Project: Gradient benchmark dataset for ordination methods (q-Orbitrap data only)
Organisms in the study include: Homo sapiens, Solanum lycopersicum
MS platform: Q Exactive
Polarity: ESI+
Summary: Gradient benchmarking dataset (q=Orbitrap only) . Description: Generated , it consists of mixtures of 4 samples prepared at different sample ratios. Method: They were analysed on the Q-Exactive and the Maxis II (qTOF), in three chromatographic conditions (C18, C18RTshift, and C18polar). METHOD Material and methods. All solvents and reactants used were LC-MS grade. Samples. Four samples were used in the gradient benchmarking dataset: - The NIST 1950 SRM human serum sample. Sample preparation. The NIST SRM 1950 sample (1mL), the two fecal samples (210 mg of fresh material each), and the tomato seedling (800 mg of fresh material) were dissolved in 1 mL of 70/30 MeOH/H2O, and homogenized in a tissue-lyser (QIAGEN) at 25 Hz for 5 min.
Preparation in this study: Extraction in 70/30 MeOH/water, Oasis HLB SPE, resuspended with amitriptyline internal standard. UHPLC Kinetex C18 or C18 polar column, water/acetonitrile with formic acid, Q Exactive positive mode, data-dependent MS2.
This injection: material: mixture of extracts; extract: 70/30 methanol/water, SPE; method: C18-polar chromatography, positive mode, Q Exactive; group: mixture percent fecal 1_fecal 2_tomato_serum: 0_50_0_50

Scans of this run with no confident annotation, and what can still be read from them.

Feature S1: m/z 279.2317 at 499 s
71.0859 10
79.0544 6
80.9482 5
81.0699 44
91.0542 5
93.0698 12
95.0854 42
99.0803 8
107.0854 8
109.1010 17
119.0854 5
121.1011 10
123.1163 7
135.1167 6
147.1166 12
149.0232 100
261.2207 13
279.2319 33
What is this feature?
The ion is C18H31O2+. Likely class: Fatty Acyls.
Annotated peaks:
71.0859 C5H11+
79.0544 C6H7+
81.0699 C6H9+
91.0542 C7H7+
93.0698 C7H9+
95.0854 C7H11+
99.0803 C6H11O+
107.0854 C8H11+
109.1010 C8H13+
119.0854 C9H11+
121.1011 C9H13+
123.1163 C9H15+
135.1167 C10H15+
147.1166 C11H15+
261.2207 C18H29O+ (H2O lost)
279.2319 C18H31O2+ precursor

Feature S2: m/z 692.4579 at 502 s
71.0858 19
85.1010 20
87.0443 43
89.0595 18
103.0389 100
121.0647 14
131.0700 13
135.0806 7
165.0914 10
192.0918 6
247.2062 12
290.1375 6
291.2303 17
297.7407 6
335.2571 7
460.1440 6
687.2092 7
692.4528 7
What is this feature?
[M+NH4]+ of C35H62O12; a weak lead is CCCCCCCCCc1ccc(OCCOCCOCCOCCOCCOCCOCCOCCOCCOCC(=O)O)cc1 or something close to it.
Candidates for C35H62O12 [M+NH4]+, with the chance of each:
CCCCCCCCCc1ccc(OCCOCCOCCOCCOCCOCCOCCOCCOCCOCC(=O)O)cc1: 0.24
CCC(C)CCC(CC)c1ccc(OCCOCCOCCOCCOCCOCCOCCOCCOCCOCC(=O)O)cc1: 0.06
none of these: 0.70
Annotated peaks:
71.0858 C5H11+
85.1010 C6H13+
87.0443 C4H7O2+
89.0595 C4H9O2+
103.0389 C4H7O3+
121.0647 C8H9O+
131.0700 C6H11O3+
135.0806 C9H11O+
165.0914 C10H13O2+
247.2062 C17H27O+
335.2571 C21H35O3+
692.4528 C35H66NO12+ precursor

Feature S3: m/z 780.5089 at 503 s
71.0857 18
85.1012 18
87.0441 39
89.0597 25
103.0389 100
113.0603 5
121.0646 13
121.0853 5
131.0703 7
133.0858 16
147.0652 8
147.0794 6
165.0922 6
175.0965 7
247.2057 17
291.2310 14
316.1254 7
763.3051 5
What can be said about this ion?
[M+NH4]+ of C39H70O14; a weak lead is CCCCCCCCCc1ccc(OCCOCCOCCOCCOCCOCCOCCOCCOCCOCCOCCOCC(=O)O)cc1 or something close to it. Likely class: Phenol ethers.
Candidates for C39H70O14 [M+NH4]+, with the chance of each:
CCCCCCCCCc1ccc(OCCOCCOCCOCCOCCOCCOCCOCCOCCOCCOCCOCC(=O)O)cc1: 0.25
CCC(C)CCC(CC)c1ccc(OCCOCCOCCOCCOCCOCCOCCOCCOCCOCCOCCOCC(=O)O)cc1: 0.06
none of these: 0.69
Annotated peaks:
71.0857 C5H11+
85.1012 C6H13+
87.0441 C4H7O2+
89.0597 C4H9O2+
103.0389 C4H7O3+
113.0603 C6H9O2+
121.0646 C8H9O+
121.0853 C5H13O3+
131.0703 C6H11O3+
133.0858 C6H13O3+
147.0652 C6H11O4+
147.0794 C10H11O+
175.0965 C8H15O4+
247.2057 C17H27O+
291.2310 C19H31O2+

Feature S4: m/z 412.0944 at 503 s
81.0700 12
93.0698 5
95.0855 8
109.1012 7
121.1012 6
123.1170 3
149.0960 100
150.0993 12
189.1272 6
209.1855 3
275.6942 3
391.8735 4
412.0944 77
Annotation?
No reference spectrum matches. Ranked ion formulas (unconfirmed): C18H17F3N3O3S+ (85% of fragment height). Low-mass fragments fit 149.0960 C10H13O+, 121.1012 C9H13+, 109.1012 C8H13+, 95.0855 C7H11+, 81.0700 C6H9+.

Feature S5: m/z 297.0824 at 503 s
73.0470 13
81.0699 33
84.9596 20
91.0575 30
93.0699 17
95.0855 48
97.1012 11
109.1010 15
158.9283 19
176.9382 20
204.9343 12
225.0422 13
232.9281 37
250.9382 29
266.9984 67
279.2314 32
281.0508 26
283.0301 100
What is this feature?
Reads as metal adduct ion. A better scan would help confirm this.

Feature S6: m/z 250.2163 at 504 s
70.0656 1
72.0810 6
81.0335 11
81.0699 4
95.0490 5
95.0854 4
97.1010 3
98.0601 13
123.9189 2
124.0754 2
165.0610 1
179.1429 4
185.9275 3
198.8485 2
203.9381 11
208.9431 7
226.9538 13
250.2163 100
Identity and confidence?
Tentatively the lipid FA 12:2 amide of pyrrolidine (C16H27NO, [M+H]+).
Annotated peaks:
70.0656 C4H8N+
72.0810 C4H10N+
81.0335 C5H5O+
81.0699 C6H9+
95.0490 C6H7O+
95.0854 C7H11+
97.1010 C7H13+
98.0601 C5H8NO+
124.0754 C7H10NO+
179.1429 C12H19O+ (C4H9N lost)
250.2163 C16H28NO+ precursor

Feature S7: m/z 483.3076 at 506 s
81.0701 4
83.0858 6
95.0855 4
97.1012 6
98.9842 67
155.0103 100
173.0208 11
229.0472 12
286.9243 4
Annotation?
Tentatively the lipid LPG O-17:1 (C23H47O8P, [M+H]+).
Annotated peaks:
83.0858 C6H11+
97.1012 C7H13+
98.9842 H4O4P+
155.0103 C3H8O5P+
173.0208 C3H10O6P+
229.0472 C6H14O7P+

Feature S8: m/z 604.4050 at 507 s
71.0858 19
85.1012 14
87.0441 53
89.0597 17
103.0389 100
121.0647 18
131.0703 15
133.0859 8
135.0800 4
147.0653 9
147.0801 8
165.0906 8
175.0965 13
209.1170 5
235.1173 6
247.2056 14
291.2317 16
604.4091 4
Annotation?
[M+NH4]+ of C31H54O10; a weak lead is CCCCCCCCCc1ccc(OCCOCCOCCOCCOCCOCCOCCOCC(=O)O)cc1 or something close to it. Likely class: Phenol ethers.
Candidates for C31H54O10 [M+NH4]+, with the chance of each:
CCCCCCCCCc1ccc(OCCOCCOCCOCCOCCOCCOCCOCC(=O)O)cc1: 0.22
CCC(C)CCC(CC)c1ccc(OCCOCCOCCOCCOCCOCCOCCOCC(=O)O)cc1: 0.05
CCCCCCC(C)(C)c1ccc(OCCOCCOCCOCCOCCOCCOCCOCC(=O)O)cc1 (in silico): 0.03
none of these: 0.70
Annotated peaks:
71.0858 C5H11+
85.1012 C6H13+
87.0441 C4H7O2+
89.0597 C4H9O2+
103.0389 C4H7O3+
121.0647 C8H9O+
131.0703 C6H11O3+
133.0859 C6H13O3+
147.0653 C6H11O4+
147.0801 C10H11O+
165.0906 C10H13O2+
175.0965 C8H15O4+
209.1170 C12H17O3+
235.1173 C10H19O6+
247.2056 C17H27O+
291.2317 C19H31O2+
604.4091 C31H58NO10+ precursor

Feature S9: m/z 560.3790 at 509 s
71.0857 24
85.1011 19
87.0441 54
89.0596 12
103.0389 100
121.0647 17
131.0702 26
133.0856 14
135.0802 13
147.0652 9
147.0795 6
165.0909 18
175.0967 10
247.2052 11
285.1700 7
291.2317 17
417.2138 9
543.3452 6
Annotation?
[M+NH4]+ of C29H50O9; a weak lead is CCCCCCCCCc1ccc(OCCOCCOCCOCCOCCOCCOCC(=O)O)cc1 or something close to it.
Candidates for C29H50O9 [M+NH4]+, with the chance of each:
CCCCCCCCCc1ccc(OCCOCCOCCOCCOCCOCCOCC(=O)O)cc1: 0.19
CCC(C)CCC(CC)c1ccc(OCCOCCOCCOCCOCCOCCOCC(=O)O)cc1: 0.08
none of these: 0.73
Annotated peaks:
71.0857 C5H11+
85.1011 C6H13+
87.0441 C4H7O2+
89.0596 C4H9O2+
103.0389 C4H7O3+
121.0647 C8H9O+
131.0702 C6H11O3+
133.0856 C6H13O3+
135.0802 C9H11O+
147.0652 C6H11O4+
147.0795 C10H11O+
165.0909 C10H13O2+
175.0967 C8H15O4+
247.2052 C17H27O+
285.1700 C15H25O5+
291.2317 C19H31O2+

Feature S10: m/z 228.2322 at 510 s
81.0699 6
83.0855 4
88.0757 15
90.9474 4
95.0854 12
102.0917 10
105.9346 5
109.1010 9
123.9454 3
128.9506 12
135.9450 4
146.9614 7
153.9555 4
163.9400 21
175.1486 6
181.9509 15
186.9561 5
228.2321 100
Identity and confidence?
Tentative composition C14H30NO+.

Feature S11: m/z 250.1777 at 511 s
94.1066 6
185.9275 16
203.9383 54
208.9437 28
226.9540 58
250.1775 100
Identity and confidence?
Reads as inorganic or metal-containing ion.

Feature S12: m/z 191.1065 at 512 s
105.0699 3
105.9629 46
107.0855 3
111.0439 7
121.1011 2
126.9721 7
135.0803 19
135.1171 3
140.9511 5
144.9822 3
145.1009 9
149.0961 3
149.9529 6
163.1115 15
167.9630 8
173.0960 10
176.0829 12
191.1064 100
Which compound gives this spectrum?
The ion is C12H15O2+.
Annotated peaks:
105.0699 C8H9+ (C4H6O2 lost)
107.0855 C8H11+ (C4H4O2 lost)
111.0439 C6H7O2+ (C6H8 lost)
121.1011 C9H13+ (C3H2O2 lost)
135.0803 C9H11O+ (C3H4O lost)
135.1171 C10H15+ (C2O2 lost)
145.1009 C11H13+ (CH2O2 lost)
149.0961 C10H13O+ (C2H2O lost)
163.1115 C11H15O+ (CO lost)
173.0960 C12H13O+ (H2O lost)
176.0829 C11H12O2+•
191.1064 C12H15O2+ precursor

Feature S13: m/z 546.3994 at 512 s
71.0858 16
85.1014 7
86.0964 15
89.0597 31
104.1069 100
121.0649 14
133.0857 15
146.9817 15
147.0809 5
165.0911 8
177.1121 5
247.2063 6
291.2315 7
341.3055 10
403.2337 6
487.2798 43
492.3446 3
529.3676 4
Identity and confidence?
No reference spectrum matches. No confident formula. Low-mass fragments fit 165.0911 C10H13O2+, 133.0857 C6H13O3+, 121.0649 C8H9O+, 104.1069 C5H14NO+, 89.0597 C4H9O2+, 86.0964 C5H12N+, 85.1014 C6H13+, 71.0858 C5H11+. Commonly read as 104.1069 (choline), 89.0597 (polyethylene glycol unit), though other structures fit.

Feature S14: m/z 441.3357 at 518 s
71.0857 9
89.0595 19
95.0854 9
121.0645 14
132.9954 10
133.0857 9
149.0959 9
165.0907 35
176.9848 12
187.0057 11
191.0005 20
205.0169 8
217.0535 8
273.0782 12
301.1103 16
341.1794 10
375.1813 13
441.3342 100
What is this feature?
Tentative composition C29H45O3+.

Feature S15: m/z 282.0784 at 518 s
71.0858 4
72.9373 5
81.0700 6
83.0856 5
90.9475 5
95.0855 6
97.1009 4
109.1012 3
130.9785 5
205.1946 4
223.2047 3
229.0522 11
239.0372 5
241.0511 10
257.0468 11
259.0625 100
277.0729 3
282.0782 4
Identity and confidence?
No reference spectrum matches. No confident formula. Low-mass fragments fit 95.0855 C7H11+, 81.0700 C6H9+.
